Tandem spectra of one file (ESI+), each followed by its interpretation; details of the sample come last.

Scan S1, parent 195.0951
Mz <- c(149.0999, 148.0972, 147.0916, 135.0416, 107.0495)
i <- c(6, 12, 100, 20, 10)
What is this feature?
Ranked ion formulas (unconfirmed): C10H15N2S+ 0.41. Neutral losses: CH4S to 147.0916. It comes off at 256 s.

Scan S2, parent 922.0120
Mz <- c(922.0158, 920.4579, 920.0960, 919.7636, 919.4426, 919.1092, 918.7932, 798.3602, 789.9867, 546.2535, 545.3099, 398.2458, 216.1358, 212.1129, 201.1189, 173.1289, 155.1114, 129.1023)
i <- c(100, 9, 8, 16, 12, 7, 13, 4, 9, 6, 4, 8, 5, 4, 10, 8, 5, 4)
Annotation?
No annotation. It comes off at 256 s.

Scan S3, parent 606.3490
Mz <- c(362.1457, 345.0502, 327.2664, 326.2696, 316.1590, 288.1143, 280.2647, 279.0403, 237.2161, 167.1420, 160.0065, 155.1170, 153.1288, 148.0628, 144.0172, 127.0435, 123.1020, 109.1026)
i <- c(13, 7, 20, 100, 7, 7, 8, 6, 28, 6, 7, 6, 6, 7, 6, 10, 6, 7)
ann <- c("C15H24NO9+", NA, "C23H35O+", "C19H36NO3+", "C11H26NO9+", NA, "C18H34NO+", NA, NA, "C11H19O+", NA, NA, "C10H17O+", NA, NA, NA, NA, "C8H13+")
Which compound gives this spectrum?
Tentative composition C29H52NO12+. (p = 0.79). It comes off at 283 s.
Chance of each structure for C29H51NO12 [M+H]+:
- CC(C)C(CCCCCCCCCCCCC(=O)NCC(=O)O)OC1OC(COC(=O)CCC(=O)O)C(O)C(O)C1O 0.34
- Ieodoglucomide C, CCC(CCCCCCCCCCCCC(=O)NC(C)C(=O)O)OC1OC(COC(=O)CCC(=O)O)C(O)C(O)C1O 0.17
- not listed 0.49

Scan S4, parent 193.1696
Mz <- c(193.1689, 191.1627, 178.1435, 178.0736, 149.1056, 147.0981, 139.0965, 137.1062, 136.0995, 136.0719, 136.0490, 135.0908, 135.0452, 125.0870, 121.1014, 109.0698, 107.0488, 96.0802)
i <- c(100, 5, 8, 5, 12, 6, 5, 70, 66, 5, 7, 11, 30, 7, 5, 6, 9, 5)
ann <- c(NA, NA, NA, NA, NA, NA, NA, "C8H13N2+ (C4H8 lost)", NA, NA, NA, "C8H11N2+ (C4H10 lost)", NA, NA, "C9H13+ (C3H8N2 lost)", NA, NA, "C6H10N+ (C6H11N lost)")
Annotation?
Tentative composition C12H21N2+. The call may need more than this one scan. (p = 0.70). It comes off at 292 s.
Chance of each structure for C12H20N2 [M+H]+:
- Pyrazine, trimethyl(3-methylbutyl)-, Cc1nc(C)c(CCC(C)C)nc1C 0.31
- 2,3,5-Trimethyl-6-(2-methylbutyl)pyrazine, CCC(C)Cc1nc(C)c(C)nc1C 0.10
- not listed 0.59

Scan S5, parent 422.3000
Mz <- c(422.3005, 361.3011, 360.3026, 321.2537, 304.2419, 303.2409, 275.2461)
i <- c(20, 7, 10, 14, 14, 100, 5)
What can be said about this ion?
Ranked ion formulas (unconfirmed): C23H40N3O4+ 0.74; C21H45NO5P+ 0.14. If right, neutral C23H39N3O4, [M+H]+. Assuming C23H40N3O4+: fragments: 360.3026 C22H38N3O+, 321.2537 C19H33N2O2+. It comes off at 293 s.

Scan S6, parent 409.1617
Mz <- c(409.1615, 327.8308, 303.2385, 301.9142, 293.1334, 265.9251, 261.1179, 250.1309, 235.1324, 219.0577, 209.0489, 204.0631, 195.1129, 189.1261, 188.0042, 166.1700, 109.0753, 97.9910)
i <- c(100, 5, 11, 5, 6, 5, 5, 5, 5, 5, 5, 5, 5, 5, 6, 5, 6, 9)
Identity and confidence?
Ion formula C22H26NaO6+; adduct and structure open. Another ion of the same compound would help confirm this. It comes off at 297 s.

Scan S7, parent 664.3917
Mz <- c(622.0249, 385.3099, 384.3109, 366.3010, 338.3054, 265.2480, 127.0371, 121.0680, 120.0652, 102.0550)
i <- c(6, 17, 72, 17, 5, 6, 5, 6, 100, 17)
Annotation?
By mass alone: 120.0652 C4H10NO3+, 102.0550 C4H8NO2+. It comes off at 298 s.

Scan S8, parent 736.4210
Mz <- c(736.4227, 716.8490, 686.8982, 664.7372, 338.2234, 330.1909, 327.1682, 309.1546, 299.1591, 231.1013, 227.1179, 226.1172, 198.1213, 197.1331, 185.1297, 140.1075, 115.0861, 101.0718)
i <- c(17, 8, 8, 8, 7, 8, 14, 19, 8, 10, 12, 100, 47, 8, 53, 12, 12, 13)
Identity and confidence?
By mass alone: 115.0861 C5H11N2O+, 101.0718 C4H9N2O+. It comes off at 313 s.

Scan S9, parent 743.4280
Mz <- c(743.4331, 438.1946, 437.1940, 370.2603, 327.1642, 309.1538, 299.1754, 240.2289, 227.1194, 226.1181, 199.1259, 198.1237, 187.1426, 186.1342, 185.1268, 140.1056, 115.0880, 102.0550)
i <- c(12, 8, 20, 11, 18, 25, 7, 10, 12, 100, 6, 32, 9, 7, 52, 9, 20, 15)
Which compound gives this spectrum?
By mass alone: 115.0880 C5H11N2O+, 102.0550 C4H8NO2+. It comes off at 323 s.

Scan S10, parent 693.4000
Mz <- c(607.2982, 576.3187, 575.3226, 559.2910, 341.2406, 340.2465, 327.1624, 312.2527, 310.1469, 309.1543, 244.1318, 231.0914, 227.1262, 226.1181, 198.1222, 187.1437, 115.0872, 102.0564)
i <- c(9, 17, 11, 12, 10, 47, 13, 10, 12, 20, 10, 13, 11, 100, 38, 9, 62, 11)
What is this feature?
By mass alone: 115.0872 C5H11N2O+, 102.0564 C4H8NO2+. It comes off at 327 s.

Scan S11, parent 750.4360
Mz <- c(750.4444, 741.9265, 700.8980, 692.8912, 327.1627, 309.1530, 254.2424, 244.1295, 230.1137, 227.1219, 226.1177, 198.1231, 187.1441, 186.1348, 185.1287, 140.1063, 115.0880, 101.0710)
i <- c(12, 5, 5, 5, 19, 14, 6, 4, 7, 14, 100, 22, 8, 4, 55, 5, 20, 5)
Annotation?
By mass alone: 115.0880 C5H11N2O+, 101.0710 C4H9N2O+. It comes off at 338 s.

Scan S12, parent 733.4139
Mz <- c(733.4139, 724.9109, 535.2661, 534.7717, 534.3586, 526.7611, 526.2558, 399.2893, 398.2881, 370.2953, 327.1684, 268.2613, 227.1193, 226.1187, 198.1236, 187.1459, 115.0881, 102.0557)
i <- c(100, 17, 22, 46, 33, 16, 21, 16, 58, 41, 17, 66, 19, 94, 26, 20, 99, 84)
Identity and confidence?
By mass alone: 115.0881 C5H11N2O+, 102.0557 C4H8NO2+. It comes off at 340 s.

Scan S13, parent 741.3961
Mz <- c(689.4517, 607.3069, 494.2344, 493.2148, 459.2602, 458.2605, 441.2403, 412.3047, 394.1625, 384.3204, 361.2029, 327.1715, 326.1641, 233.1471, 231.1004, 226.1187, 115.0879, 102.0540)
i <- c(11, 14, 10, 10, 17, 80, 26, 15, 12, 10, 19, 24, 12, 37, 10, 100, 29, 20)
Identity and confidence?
By mass alone: 115.0879 C5H11N2O+, 102.0540 C4H8NO2+. It comes off at 342 s.

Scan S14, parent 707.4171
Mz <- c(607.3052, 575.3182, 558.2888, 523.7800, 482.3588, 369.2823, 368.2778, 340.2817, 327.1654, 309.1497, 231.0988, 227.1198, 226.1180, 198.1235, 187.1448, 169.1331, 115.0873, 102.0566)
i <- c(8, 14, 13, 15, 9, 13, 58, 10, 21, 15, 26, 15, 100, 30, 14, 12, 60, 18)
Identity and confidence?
By mass alone: 115.0873 C5H11N2O+, 102.0566 C4H8NO2+. It comes off at 347 s.

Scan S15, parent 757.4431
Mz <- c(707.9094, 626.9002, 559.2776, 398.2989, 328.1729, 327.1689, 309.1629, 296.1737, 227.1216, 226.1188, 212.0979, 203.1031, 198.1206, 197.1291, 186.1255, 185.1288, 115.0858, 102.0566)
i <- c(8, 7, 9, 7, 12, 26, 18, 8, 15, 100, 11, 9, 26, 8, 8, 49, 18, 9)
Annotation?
By mass alone: 115.0858 C5H11N2O+, 102.0566 C4H8NO2+. It comes off at 347 s.

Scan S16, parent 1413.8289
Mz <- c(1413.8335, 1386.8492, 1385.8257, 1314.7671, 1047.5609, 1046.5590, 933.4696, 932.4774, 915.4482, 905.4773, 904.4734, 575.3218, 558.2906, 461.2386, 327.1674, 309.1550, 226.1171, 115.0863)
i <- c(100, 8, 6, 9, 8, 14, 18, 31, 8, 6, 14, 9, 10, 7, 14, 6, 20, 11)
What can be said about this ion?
By mass alone: 115.0863 C5H11N2O+. It comes off at 348 s.

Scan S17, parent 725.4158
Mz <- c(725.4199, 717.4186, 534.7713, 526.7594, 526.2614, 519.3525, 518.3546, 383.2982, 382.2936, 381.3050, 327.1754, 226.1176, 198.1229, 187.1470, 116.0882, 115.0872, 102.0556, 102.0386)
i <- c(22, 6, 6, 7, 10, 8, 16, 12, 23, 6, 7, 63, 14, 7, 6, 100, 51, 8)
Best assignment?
By mass alone: 115.0872 C5H11N2O+, 102.0556 C4H8NO2+. It comes off at 363 s.

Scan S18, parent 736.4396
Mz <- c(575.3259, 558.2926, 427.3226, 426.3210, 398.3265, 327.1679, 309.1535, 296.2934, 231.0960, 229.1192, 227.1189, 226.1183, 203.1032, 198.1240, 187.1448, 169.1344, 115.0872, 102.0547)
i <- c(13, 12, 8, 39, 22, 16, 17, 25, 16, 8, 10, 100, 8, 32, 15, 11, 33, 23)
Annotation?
By mass alone: 115.0872 C5H11N2O+, 102.0547 C4H8NO2+. It comes off at 367 s.

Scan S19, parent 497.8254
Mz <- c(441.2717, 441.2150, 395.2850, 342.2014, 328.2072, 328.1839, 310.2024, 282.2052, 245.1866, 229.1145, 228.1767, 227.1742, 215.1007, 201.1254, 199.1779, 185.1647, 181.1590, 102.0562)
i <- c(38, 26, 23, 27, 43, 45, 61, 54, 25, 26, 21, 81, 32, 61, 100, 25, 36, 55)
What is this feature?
By mass alone: 102.0562 C4H8NO2+. It comes off at 428 s.

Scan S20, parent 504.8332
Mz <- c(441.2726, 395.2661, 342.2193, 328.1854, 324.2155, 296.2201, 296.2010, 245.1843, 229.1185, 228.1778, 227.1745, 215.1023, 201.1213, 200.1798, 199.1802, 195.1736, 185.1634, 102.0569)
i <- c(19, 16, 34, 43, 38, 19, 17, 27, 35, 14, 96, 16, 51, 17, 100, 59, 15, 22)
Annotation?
Not annotated. It comes off at 443 s.

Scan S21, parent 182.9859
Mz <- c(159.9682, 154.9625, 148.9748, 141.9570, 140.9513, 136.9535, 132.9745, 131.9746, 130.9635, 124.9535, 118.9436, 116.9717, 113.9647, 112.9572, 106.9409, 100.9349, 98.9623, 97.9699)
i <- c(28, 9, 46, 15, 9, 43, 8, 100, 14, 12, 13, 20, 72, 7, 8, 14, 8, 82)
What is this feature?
Reads as inorganic or metal-containing ion. (p = 0.80). It comes off at 763 s.

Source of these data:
Sample origin: Bacillus subtilis
Mass spectrometer: maXis
Study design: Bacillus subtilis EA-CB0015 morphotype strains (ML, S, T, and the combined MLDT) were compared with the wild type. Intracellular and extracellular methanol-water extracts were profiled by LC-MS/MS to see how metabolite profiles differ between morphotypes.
Genotype: morphotype T
Strain: EA-CB0015
Title: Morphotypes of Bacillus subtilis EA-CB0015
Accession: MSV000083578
